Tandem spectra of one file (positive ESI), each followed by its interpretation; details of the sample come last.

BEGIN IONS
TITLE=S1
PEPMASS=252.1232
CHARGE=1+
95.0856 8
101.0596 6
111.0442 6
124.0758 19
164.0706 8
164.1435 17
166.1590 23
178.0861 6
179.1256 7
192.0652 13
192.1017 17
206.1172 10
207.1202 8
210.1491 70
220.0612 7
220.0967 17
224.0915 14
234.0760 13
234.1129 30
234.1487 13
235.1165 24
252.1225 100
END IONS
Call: Mass differences fit H2O to 234.1129, C2H4 to 224.0915, CH4O to 220.0967, C2H4O2 to 192.1017. Ion formula probably C13H18NO4+. Elutes at 4.0 min.

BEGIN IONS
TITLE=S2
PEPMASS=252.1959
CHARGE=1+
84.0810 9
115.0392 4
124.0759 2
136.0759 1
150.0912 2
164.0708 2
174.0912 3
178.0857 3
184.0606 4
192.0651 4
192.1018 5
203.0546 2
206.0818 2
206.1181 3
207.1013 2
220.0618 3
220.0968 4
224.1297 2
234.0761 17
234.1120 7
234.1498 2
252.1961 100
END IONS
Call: Ion formula probably C15H26NO2+. Elutes at 4.1 min.

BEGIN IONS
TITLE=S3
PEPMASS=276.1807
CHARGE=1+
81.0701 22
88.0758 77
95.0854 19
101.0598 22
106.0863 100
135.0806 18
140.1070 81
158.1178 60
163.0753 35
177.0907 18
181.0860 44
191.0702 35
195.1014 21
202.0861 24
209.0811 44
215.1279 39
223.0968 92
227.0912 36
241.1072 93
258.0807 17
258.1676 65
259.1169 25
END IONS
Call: Ion formula probably C13H26NO5+. Elutes at 4.1 min.

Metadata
Source given for the study: Ocean Environmental Samples
Instrument: Q Exactive
This injection: method: Q Exactive LC-MS
Study: 220420 PlumesBlooms EnvMetabOrbi
Tags: Ocean
